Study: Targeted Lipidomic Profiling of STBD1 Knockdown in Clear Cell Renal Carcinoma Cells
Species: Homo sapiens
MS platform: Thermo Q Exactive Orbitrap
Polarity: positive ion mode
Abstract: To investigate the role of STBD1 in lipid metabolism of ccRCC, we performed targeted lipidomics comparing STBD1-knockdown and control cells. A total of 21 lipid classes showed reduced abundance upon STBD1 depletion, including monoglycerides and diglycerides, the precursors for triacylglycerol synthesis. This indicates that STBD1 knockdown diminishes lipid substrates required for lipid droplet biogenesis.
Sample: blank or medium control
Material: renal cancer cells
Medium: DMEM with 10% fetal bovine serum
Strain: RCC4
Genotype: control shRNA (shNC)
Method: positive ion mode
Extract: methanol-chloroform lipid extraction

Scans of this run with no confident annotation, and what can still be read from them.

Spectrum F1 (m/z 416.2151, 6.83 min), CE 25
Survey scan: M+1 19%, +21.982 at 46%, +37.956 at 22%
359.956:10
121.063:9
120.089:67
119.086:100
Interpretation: The ion is C24H31O6+. What was isolated is the M+1 isotope of that ion.

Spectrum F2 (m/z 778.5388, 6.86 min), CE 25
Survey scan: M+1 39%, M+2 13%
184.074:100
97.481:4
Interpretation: The ion is C44H77NO8P+. Class: Glycerophospholipids.

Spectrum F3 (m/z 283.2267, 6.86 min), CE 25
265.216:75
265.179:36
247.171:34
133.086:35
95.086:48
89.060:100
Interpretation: Ion C17H31O3+, likely [M+H]+ of C17H30O3; structure open. The spectrum may be mixed.

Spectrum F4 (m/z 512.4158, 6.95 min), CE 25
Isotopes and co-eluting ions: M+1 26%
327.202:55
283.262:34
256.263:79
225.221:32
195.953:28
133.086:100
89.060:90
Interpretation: Best ion formula, uncertain: C26H58NO8+. This spectrum alone may not be enough to confirm it.

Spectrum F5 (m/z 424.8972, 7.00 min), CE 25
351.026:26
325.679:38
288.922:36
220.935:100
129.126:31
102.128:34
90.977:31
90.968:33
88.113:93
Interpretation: Reads as inorganic or metal-containing ion.

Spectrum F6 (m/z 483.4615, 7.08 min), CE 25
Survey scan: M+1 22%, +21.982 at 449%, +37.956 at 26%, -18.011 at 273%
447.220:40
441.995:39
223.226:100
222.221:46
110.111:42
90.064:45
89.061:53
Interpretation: The ion is C30H60NO3+. What was isolated is the M+1 isotope of that ion.

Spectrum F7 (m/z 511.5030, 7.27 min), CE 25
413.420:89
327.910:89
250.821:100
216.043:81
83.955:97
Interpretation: Reads as inorganic or metal-containing ion.

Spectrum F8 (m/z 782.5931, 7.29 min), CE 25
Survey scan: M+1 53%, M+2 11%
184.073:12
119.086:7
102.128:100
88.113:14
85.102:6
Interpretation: Fragments with one fitting formula: 119.086 C9H11+, 102.128 C6H16N+, 88.113 C5H14N+, 85.102 C6H13+.

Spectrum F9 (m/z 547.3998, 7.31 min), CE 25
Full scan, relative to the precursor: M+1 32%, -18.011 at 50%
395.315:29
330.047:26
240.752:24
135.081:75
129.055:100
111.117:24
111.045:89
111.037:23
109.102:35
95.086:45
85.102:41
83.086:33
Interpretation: The ion is C33H55O6+. A better scan would help confirm this.

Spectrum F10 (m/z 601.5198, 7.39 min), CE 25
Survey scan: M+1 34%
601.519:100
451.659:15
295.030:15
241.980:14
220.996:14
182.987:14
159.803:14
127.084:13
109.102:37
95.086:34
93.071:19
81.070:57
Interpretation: Best ion formula, uncertain: C39H69O4+. A better scan would help confirm this.

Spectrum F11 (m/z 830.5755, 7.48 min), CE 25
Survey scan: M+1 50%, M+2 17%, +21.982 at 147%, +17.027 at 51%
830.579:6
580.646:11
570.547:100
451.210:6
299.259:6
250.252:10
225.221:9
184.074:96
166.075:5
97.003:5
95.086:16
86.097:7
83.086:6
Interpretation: Fragments with one fitting formula: 95.086 C7H11+, 86.097 C5H12N+, 83.086 C6H11+.

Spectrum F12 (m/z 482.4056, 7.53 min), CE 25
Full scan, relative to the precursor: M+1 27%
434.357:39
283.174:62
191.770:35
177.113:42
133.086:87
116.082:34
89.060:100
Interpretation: Ion C25H56NO7+, likely [M+NH4]+ of C25H52O7; structure open. Class: Organooxygen compounds. A better scan would help confirm this.
Candidates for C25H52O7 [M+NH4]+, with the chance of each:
  CCCCCCCCCCCCCOCCOCCOCCOCCOCCOCCO, p=0.30
  CCCCCCCCCCCC(C)OCCOCCOCCOCCOCCOCCO (in silico), p=0.04
  CC(C)CCCCCCCCCCOCCOCCOCCOCCOCCOCCO, p=0.03
  none of these, p=0.63

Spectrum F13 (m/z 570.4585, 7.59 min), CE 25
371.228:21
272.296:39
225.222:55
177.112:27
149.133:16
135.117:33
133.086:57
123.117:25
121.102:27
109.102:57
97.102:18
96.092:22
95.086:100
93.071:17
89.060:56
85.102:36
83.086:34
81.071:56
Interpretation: Best ion formula, uncertain: C29H64NO9+. A better scan would help confirm this. The spectrum may be mixed.

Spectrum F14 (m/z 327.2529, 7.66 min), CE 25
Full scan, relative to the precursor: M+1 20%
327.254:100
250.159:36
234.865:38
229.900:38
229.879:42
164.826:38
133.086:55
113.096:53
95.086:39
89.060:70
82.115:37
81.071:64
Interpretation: Best ion formula, uncertain: C19H35O4+.
Candidates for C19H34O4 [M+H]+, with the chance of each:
  1,2-dihydroxyheptadec-16-yn-4-yl acetate, C#CCCCCCCCCCCCC(CC(O)CO)OC(C)=O, p=0.09
  Avocadyne Acetate, C#CCCCCCCCCCCCC(O)CC(O)COC(C)=O, p=0.04
  Avocadyne 2-acetate, C#CCCCCCCCCCCCC(O)CC(CO)OC(C)=O, p=0.03
  none of these, p=0.84

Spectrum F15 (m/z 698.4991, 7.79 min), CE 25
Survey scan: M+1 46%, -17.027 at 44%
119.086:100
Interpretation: Ion C42H68NO7+, likely [M+NH4]+ of C42H64O7; structure open.
Candidates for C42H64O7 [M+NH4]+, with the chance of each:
  CCCCCCCCCCCCCCCCCC(=O)OCC(O)C1OC(c2ccc(C)c(C)c2)OC2COC(c3ccc(C)c(C)c3)OC21, p=0.33
  none of these, p=0.67
